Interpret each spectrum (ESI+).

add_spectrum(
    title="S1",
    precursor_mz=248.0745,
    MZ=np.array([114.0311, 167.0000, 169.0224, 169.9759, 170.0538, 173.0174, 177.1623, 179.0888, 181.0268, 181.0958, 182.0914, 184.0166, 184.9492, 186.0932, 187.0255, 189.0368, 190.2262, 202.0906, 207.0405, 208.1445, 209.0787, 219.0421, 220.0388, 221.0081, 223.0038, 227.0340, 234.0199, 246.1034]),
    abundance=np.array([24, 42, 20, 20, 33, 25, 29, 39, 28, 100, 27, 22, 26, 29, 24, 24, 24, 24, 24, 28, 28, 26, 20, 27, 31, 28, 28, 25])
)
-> Low-mass fragments fit 170.0538 C6H8N3O3+, 169.0224 C6H5N2O4+. It comes off at 161 s.

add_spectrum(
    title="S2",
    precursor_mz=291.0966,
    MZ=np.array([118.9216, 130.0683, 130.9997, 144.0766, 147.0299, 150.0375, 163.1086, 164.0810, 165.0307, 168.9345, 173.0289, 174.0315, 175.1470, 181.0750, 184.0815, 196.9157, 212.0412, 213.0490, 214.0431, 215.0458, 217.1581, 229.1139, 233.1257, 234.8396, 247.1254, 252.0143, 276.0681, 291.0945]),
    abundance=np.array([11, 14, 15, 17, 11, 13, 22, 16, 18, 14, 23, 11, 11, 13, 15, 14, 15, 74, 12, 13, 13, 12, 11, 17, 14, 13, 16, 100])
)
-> Precursor loses C6H6 to 213.0490. It comes off at 506 s.

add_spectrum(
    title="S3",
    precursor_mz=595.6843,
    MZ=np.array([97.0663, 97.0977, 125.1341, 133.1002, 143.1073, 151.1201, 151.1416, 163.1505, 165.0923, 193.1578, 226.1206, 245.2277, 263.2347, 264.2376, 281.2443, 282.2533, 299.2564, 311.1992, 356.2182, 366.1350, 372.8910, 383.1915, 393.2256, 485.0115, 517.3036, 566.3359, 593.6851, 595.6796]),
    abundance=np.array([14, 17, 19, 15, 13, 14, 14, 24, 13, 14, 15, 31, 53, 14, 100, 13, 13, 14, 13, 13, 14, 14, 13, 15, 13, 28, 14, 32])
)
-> Low-mass fragments fit 125.1341 C9H17+, 97.0663 C6H9O+. It comes off at 578 s.

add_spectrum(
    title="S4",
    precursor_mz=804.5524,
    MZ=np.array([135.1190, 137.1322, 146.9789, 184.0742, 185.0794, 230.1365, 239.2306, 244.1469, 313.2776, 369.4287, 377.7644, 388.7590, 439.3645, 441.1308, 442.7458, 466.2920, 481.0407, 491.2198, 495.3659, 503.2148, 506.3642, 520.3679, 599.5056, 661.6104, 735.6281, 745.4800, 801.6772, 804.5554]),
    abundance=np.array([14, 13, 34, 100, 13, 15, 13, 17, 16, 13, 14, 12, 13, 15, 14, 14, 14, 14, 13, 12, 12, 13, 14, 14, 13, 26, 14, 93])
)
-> Ion formula probably C46H79NO8P+. It comes off at 750 s.

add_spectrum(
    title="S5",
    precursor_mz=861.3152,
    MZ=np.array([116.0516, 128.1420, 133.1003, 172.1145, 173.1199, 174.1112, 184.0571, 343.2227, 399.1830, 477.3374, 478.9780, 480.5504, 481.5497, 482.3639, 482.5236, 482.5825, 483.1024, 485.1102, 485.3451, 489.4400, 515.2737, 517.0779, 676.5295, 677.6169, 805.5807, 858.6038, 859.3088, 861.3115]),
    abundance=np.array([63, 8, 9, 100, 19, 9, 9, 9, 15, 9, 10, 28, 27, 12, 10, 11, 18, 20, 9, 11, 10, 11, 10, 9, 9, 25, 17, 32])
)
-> Low-mass fragments fit 128.1420 C8H18N+. It comes off at 753 s.

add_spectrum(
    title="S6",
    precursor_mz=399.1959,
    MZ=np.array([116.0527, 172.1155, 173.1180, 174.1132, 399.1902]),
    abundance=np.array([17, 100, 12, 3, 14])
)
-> Ranked ion formulas (unconfirmed): C19H31N2O5S+ (score 0.19, explains 89%). It comes off at 754 s.

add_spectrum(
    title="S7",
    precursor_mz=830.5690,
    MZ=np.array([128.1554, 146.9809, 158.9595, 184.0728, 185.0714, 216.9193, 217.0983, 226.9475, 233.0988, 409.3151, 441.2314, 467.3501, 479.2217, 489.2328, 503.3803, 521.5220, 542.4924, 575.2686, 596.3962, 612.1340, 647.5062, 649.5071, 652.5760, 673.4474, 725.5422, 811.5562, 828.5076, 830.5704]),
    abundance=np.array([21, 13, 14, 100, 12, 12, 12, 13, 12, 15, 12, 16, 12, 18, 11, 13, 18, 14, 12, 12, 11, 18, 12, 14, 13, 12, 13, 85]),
    label=["", "", "", "C5H15NO4P+", "", "", "", "", "", "", "", "", "C25H36O7P+", "", "", "", "C36H64NO2+", "", "", "", "", "", "", "", "C42H78O7P+ loss of C6H3NO", "", "", "precursor"]
)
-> Tentatively the lipid PC 40:7;O (C48H82NO9P, [M+H-H2O]+). It comes off at 769 s.

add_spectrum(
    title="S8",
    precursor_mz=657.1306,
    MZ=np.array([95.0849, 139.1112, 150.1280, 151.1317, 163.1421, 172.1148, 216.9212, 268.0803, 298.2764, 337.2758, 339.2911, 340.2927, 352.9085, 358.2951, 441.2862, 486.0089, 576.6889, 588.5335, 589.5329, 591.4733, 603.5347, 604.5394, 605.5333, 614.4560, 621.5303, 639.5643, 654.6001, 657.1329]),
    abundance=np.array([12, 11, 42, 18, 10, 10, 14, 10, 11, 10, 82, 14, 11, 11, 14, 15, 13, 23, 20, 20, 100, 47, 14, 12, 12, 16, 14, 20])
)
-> Low-mass fragments fit 163.1421 C7H19N2O2+, 150.1280 C10H16N+. It comes off at 823 s.

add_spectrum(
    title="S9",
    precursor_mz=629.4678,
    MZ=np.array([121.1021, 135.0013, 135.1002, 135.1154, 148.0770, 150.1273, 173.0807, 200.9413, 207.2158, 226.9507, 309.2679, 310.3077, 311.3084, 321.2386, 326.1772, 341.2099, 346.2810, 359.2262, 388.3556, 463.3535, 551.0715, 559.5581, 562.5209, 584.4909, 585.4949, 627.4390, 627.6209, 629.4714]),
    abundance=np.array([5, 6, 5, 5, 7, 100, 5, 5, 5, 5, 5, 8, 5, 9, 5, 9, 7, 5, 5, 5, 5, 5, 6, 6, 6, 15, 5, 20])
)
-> Low-mass fragments fit 135.1002 C6H15O3+, 121.1021 C9H13+. It comes off at 860 s.

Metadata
Organism: Actinomyces sp. XH001
Mass spectrometer: maXis
Sample: material: biofilm extract
Project: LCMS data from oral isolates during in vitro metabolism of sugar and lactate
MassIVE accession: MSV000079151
